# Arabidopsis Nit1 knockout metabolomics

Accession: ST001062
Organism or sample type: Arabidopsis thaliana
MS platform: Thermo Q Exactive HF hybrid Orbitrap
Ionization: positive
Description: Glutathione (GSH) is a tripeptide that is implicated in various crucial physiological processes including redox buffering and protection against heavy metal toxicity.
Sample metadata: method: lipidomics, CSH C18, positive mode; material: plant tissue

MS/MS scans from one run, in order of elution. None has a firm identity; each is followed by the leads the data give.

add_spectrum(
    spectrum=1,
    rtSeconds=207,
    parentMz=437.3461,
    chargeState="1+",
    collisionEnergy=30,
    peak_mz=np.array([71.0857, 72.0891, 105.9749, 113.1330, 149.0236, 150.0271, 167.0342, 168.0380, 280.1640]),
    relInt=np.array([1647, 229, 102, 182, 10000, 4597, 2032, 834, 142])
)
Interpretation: Ion C26H46NO4+, likely [M+NH4]+ of C26H42O4; structure open. Class: Benzene and substituted derivatives. The selected precursor is its M+1 isotope peak. (p = 0.87)

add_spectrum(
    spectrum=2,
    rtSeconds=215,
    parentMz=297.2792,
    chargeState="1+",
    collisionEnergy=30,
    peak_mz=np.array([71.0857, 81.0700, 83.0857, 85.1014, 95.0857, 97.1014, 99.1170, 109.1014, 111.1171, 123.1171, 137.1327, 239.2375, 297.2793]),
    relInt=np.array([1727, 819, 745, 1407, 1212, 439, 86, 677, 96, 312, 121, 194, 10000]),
    annotation=["C5H11+", "C6H9+", "C6H11+", "C6H13+", "C7H11+", "C7H13+", "C7H15+ (loss of C12H22O2)", "C8H13+ (loss of C11H24O2)", "C8H15+ (loss of C11H22O2)", "C9H15+ (loss of C10H22O2)", "C10H17+ (loss of C9H20O2)", "C16H31O+ (loss of C3H6O)", "C19H37O2+ (precursor)"]
)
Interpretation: Ion formula probably C19H37O2+. The call may need more than this one scan. (p = 0.79)

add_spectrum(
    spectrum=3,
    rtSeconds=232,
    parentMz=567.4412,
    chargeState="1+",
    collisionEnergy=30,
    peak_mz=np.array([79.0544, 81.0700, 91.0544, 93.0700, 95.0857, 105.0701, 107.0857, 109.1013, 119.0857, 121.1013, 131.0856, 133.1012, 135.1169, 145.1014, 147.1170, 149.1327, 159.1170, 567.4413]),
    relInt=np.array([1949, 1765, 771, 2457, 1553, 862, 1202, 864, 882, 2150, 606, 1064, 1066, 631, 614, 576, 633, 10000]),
    annotation=["C6H7+", "C6H9+", "C7H7+", "C7H9+", "C7H11+", "C8H9+", "C8H11+", "C8H13+", "C9H11+", "", "C10H11+", "C10H13+", "C10H15+", "C11H13+", "C11H15+", "C11H17+", "C12H15+", "C37H59O4+ (precursor)"]
)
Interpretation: Ion formula probably C37H59O4+.

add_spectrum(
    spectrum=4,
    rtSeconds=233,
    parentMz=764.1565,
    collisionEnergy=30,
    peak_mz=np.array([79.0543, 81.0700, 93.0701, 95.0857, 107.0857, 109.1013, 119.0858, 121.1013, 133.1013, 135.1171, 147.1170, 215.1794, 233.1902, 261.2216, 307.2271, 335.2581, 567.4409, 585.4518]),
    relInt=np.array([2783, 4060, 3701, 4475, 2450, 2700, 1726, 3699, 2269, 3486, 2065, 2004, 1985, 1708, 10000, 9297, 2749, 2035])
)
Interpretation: Low-mass fragments fit 147.1170 C11H15+, 135.1171 C10H15+, 133.1013 C10H13+, 119.0858 C9H11+, 109.1013 C8H13+, 107.0857 C8H11+, 95.0857 C7H11+, 93.0701 C7H9+, 81.0700 C6H9+, 79.0543 C6H7+. No confident formula. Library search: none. The spectrum may be mixed.

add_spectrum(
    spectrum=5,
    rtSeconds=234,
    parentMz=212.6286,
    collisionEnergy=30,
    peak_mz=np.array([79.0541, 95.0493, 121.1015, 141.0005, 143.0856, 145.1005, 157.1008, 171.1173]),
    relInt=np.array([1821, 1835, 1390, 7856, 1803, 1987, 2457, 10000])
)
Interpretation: No confident formula. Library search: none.

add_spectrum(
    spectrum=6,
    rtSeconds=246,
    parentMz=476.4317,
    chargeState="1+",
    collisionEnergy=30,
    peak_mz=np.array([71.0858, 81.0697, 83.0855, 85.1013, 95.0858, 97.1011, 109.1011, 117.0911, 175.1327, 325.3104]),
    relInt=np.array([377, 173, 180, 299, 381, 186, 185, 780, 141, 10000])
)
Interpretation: Low-mass fragments fit 117.0911 C6H13O2+. Candidate ion formulas, none certain: C27H58NO5+ (score 0.65, explains 60%). Top candidate: [M+NH4]+ of C27H54O5. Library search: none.

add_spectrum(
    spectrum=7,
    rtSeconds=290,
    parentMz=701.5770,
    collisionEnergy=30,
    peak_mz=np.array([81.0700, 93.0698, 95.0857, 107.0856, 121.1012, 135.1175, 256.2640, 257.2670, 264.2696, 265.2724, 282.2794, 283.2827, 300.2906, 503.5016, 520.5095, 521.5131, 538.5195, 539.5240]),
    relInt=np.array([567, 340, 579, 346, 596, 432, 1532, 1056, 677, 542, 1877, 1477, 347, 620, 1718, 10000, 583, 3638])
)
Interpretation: The ion is C40H78NO8+. The selected precursor is its M+1 isotope peak.

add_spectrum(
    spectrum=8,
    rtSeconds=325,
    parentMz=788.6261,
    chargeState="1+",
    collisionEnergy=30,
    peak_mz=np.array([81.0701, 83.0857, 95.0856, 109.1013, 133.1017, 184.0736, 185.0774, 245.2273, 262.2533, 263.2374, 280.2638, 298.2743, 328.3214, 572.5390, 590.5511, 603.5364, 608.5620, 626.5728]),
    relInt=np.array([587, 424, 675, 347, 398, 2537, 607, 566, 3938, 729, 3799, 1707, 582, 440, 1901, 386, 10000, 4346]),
    annotation=["C6H9+", "C6H11+", "C7H11+", "", "", "C9H12O4+•", "", "C18H29+", "C18H32N+", "C18H31O+", "C18H34NO+", "C18H36NO2+", "C20H42NO2+", "", "C38H72NO3+ (loss of C6H14O7)", "", "C38H74NO4+ (loss of C6H12O6)", "C38H76NO5+ (loss of C6H10O5)"]
)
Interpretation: A weak lead: HexCer 38:1;O4, C44H85NO10, [M+H]+. (p = 0.54)

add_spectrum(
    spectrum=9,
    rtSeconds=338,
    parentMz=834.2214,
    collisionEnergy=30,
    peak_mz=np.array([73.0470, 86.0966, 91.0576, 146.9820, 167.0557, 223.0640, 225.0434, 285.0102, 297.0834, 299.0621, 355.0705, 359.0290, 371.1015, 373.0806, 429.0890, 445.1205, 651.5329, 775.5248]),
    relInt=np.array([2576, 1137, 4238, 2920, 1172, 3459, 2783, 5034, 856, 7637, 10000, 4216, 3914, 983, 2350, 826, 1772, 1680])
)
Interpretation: Likely siloxane background ion. (p = 0.95)

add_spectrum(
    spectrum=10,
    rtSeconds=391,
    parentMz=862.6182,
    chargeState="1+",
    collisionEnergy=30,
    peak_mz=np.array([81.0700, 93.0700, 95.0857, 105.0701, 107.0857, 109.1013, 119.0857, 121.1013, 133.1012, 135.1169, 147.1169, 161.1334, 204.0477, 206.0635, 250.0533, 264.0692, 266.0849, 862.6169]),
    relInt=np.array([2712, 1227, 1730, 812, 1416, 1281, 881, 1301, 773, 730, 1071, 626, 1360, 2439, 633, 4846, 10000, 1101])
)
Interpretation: Low-mass fragments fit 147.1169 C11H15+, 135.1169 C10H15+, 133.1012 C10H13+, 119.0857 C9H11+, 109.1013 C8H13+, 107.0857 C8H11+, 105.0701 C8H9+, 95.0857 C7H11+, 93.0700 C7H9+, 81.0700 C6H9+. No confident formula. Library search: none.

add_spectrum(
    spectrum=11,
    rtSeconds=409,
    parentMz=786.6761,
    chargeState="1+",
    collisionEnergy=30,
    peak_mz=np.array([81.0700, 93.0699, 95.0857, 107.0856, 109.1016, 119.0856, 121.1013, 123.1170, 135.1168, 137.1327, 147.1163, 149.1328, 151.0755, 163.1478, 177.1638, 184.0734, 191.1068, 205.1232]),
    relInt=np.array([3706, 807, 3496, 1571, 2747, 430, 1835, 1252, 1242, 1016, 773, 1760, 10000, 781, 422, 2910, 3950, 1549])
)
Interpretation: Low-mass fragments fit 151.0755 C9H11O2+, 149.1328 C11H17+, 137.1327 C10H17+, 135.1168 C10H15+, 123.1170 C9H15+, 109.1016 C8H13+, 107.0856 C8H11+, 95.0857 C7H11+, 93.0699 C7H9+, 81.0700 C6H9+. No confident formula. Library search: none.

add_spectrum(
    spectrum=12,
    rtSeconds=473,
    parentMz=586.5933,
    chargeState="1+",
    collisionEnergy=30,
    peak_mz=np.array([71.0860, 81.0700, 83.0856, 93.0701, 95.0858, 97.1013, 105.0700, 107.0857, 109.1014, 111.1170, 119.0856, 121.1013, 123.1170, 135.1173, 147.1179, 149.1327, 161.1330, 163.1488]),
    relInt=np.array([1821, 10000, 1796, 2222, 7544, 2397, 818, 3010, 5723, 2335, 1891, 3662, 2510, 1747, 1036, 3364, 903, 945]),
    annotation=["C5H11+", "C6H9+", "C6H11+", "C7H9+", "C7H11+", "C7H13+", "C8H9+", "C8H11+", "C8H13+", "C8H15+", "C9H11+", "", "C9H15+", "C10H15+", "C11H15+", "C11H17+", "C12H17+", "C12H19+"]
)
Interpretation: Ion formula probably C40H76NO+. (p = 0.88)

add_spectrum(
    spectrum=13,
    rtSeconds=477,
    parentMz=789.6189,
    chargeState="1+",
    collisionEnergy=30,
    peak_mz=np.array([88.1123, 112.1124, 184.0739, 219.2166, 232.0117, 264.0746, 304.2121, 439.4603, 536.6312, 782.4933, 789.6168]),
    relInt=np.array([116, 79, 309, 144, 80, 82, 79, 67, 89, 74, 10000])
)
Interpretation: Low-mass fragments fit 112.1124 C7H14N+, 88.1123 C5H14N+. No confident formula. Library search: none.

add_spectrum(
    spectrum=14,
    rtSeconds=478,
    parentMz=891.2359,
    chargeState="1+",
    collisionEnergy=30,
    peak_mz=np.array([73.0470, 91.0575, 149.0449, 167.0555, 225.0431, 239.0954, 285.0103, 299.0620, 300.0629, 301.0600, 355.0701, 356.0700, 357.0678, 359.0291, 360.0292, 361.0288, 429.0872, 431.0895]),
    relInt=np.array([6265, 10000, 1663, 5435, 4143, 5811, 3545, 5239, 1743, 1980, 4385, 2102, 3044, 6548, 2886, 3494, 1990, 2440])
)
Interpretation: Likely siloxane background ion. (p = 0.95)

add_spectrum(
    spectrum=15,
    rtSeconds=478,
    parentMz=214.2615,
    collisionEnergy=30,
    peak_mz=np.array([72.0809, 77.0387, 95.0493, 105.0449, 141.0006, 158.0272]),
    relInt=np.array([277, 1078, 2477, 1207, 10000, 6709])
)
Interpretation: No confident formula. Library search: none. The spectrum may be mixed.

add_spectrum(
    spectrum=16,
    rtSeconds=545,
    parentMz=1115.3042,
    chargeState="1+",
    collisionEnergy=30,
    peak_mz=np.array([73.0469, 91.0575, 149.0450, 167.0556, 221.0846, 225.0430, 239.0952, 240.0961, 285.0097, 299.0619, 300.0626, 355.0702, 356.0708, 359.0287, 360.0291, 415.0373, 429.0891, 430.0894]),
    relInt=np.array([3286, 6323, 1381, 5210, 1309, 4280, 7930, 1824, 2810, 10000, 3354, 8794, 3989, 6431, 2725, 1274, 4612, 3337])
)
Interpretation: Likely siloxane background ion. (p = 0.95)

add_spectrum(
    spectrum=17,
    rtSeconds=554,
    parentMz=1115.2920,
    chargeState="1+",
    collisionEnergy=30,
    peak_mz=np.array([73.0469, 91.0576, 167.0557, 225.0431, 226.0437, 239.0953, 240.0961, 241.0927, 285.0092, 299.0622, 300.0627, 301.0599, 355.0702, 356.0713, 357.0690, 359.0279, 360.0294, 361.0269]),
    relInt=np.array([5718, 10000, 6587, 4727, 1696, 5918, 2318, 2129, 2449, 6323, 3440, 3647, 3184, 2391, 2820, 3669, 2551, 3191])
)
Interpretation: Likely siloxane background ion. (p = 0.95)

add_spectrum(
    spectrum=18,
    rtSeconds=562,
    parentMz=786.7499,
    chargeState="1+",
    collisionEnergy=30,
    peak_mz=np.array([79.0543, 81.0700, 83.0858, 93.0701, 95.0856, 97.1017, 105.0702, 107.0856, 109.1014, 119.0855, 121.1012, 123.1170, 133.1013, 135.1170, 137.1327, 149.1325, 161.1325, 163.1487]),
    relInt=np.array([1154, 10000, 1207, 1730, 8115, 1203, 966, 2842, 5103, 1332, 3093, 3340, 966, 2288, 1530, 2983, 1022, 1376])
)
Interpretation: Low-mass fragments fit 163.1487 C12H19+, 161.1325 C12H17+, 149.1325 C11H17+, 137.1327 C10H17+, 135.1170 C10H15+, 133.1013 C10H13+, 123.1170 C9H15+, 119.0855 C9H11+, 109.1014 C8H13+, 107.0856 C8H11+, 105.0702 C8H9+, 97.1017 C7H13+, 95.0856 C7H11+, 93.0701 C7H9+, 83.0858 C6H11+, 81.0700 C6H9+, 79.0543 C6H7+. No confident formula. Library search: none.

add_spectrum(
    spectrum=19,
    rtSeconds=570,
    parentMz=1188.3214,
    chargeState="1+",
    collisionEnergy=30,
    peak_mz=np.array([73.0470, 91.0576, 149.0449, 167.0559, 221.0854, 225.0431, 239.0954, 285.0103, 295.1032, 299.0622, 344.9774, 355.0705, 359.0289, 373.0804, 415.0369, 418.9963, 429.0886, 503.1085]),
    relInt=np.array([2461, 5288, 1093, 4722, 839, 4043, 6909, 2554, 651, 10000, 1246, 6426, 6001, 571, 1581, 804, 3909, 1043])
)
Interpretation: Likely siloxane background ion. (p = 0.95)

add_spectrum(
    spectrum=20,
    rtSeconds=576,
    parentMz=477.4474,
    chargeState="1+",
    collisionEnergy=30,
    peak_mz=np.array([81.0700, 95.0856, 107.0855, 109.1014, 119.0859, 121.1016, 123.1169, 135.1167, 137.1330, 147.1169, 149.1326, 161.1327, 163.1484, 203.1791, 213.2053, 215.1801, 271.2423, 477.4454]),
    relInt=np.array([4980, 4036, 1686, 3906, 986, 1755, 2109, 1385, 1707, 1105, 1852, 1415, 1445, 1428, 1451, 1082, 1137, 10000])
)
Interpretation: Candidate ion formulas, none certain: C35H57+ (score 0.52, explains 95%). Assuming C35H57+: peaks explained: 271.2423 C20H31+, 215.1801 C16H23+, 203.1791 C15H23+, 163.1484 C12H19+, 161.1327 C12H17+, 149.1326 C11H17+, 147.1169 C11H15+, 137.1330 C10H17+, 135.1167 C10H15+, 123.1169 C9H15+, 119.0859 C9H11+, 109.1014 C8H13+, 107.0855 C8H11+, 95.0856 C7H11+, 81.0700 C6H9+. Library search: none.

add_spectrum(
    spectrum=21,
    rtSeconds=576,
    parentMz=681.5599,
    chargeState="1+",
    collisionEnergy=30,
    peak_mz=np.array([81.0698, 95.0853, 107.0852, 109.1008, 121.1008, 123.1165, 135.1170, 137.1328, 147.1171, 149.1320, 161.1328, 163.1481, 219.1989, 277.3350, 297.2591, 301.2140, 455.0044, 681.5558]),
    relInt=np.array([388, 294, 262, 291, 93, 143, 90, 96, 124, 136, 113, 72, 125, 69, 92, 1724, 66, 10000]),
    annotation=["C6H9+", "C7H11+", "C8H11+", "C8H13+", "", "C9H15+", "C10H15+", "C10H17+", "C11H15+", "C11H17+", "C12H17+", "C12H19+", "", "", "C22H33+", "C18H30NaO2+", "", "C46H74NaO2+ (precursor)"]
)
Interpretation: Ion C46H74NaO2+, likely [M+Na]+ of C46H74O2; structure open. Another ion of the same compound would help confirm this. (p = 0.82)

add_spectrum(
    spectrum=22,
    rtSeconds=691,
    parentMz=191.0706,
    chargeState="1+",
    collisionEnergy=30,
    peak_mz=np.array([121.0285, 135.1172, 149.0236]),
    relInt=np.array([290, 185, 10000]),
    annotation=["", "", "C8H5O3+ (loss of C3H6)"]
)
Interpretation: Ion formula probably C11H11O3+. (p = 0.77)

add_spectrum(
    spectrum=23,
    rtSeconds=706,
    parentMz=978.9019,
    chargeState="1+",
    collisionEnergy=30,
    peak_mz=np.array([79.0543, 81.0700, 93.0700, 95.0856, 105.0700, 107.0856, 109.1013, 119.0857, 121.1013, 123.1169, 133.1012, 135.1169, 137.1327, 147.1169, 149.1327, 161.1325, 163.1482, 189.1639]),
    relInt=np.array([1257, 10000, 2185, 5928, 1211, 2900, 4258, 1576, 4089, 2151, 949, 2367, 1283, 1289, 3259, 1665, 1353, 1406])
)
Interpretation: Low-mass fragments fit 163.1482 C12H19+, 161.1325 C12H17+, 149.1327 C11H17+, 147.1169 C11H15+, 137.1327 C10H17+, 135.1169 C10H15+, 133.1012 C10H13+, 123.1169 C9H15+, 119.0857 C9H11+, 109.1013 C8H13+, 107.0856 C8H11+, 105.0700 C8H9+, 95.0856 C7H11+, 93.0700 C7H9+, 81.0700 C6H9+, 79.0543 C6H7+. No confident formula. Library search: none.

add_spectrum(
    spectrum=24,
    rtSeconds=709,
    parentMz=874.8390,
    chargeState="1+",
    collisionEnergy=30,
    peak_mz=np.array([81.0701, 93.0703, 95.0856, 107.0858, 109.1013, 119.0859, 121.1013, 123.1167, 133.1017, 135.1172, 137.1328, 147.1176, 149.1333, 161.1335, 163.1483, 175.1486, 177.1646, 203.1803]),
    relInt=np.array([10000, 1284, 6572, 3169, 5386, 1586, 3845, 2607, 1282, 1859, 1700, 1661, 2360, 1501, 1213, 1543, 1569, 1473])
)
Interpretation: Low-mass fragments fit 163.1483 C12H19+, 137.1328 C10H17+, 135.1172 C10H15+, 133.1017 C10H13+, 123.1167 C9H15+, 119.0859 C9H11+, 109.1013 C8H13+, 107.0858 C8H11+, 95.0856 C7H11+, 93.0703 C7H9+, 81.0701 C6H9+. No confident formula. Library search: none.

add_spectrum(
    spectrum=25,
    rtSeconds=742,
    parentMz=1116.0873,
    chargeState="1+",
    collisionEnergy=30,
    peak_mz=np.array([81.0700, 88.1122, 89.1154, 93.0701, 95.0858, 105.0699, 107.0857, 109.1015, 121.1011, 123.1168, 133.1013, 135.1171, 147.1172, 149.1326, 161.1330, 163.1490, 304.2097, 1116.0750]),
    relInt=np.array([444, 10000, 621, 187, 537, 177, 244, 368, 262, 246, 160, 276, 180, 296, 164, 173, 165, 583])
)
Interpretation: Low-mass fragments fit 95.0858 C7H11+, 88.1122 C5H14N+. No confident formula. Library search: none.
